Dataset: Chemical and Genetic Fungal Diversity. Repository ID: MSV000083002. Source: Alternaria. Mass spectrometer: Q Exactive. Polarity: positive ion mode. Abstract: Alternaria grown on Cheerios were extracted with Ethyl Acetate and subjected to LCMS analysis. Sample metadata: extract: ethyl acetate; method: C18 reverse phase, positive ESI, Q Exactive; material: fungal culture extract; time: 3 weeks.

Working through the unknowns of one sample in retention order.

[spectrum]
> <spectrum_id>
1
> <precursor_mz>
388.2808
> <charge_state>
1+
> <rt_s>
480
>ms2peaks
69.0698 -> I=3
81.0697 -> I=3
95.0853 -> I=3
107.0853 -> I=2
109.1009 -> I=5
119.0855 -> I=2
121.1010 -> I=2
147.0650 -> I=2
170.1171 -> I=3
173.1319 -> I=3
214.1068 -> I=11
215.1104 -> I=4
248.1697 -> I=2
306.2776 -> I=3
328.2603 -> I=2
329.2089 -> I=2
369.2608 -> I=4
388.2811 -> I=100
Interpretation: Likely formula C22H39NO3 ([M+Na]+, ion C22H39NNaO3+). Likely class: Fatty Acyls. Another ion of the same compound would help confirm this. (p = 0.78)

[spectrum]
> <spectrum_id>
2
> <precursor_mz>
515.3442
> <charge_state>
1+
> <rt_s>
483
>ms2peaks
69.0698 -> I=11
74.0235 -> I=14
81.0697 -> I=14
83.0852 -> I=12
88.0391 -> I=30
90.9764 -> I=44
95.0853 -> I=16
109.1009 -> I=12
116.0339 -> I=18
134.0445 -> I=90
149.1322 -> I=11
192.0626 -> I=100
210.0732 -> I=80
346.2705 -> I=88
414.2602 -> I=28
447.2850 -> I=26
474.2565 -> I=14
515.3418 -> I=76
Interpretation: Ranked ion formulas (unconfirmed): C28H48N2NaO5+ (score 0.09, explains 87%). Fragments with one fitting formula: 116.0339 C4H6NO3+, 95.0853 C7H11+, 88.0391 C3H6NO2+, 81.0697 C6H9+, 74.0235 C2H4NO2+.

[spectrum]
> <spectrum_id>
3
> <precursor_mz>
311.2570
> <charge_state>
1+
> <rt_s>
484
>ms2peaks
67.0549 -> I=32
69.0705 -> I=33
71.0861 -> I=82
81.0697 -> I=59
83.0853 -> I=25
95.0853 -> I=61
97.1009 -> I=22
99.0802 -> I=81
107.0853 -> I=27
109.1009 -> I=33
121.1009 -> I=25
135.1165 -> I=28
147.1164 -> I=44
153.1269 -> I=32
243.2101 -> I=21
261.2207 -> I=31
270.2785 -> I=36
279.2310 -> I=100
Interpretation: A weak lead: FA 18:2;O methyl ester, C19H34O3, [M+H]+. (p = 0.65)

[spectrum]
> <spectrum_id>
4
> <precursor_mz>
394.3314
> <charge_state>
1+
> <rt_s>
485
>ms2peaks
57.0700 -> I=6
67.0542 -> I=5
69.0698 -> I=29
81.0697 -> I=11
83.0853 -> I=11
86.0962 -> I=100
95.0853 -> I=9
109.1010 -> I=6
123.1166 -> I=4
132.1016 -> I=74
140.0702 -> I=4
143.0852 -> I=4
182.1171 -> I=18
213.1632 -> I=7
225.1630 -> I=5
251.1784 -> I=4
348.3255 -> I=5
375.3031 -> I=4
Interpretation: Likely formula C24H43NO3 ([M+H]+, ion C24H44NO3+). Likely class: Carboxylic acids and derivatives. (p = 0.95)

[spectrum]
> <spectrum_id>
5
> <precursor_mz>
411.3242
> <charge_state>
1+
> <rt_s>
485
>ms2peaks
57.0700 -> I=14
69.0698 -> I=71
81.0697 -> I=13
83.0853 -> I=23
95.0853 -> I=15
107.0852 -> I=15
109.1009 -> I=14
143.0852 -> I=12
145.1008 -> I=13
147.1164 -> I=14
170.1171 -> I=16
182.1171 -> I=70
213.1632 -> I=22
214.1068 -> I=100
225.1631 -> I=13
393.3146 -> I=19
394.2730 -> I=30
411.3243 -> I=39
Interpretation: The ion is C28H43O2+. This scan alone may not settle the call. (p = 0.97)

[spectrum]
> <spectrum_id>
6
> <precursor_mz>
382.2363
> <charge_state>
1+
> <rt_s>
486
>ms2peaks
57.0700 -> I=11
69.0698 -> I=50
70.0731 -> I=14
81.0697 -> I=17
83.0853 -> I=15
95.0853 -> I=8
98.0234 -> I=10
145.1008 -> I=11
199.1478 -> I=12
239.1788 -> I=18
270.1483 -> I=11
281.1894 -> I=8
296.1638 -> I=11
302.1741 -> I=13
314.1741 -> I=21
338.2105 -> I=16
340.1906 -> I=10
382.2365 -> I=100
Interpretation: Tentatively Altersetin, CC=CC=CC1C=CC2CC(C)CCC2C1(C)C(O)=C1C(=O)NC(C(C)O)C1=O or a related isomer (C24H33NO4, [M+H-H2O]+). (p = 0.52).
Structure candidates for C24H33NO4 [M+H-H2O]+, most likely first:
- Altersetin, CC=CC=CC1C=CC2CC(C)CCC2C1(C)C(O)=C1C(=O)NC(C(C)O)C1=O (0.13)
- something else (0.87)

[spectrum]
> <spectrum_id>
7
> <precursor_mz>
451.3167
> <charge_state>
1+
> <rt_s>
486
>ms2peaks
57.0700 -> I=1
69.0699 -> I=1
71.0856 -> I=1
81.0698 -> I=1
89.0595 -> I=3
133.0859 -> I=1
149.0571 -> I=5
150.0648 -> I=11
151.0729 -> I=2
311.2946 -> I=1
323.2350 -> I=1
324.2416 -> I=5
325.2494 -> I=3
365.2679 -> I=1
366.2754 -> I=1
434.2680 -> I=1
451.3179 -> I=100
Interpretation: Likely formula C28H44O3 ([M+Na]+, ion C28H44NaO3+). (p = 0.79)

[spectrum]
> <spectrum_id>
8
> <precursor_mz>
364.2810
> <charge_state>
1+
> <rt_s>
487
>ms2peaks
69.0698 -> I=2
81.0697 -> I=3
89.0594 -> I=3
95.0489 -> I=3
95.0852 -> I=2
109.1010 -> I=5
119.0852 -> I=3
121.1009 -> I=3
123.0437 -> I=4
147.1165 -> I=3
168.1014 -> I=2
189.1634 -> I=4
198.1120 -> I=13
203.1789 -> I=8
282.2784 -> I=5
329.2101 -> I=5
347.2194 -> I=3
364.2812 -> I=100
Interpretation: Likely formula C20H39NO3 ([M+Na]+, ion C20H39NNaO3+). This scan alone may not settle the call. (p = 0.72)
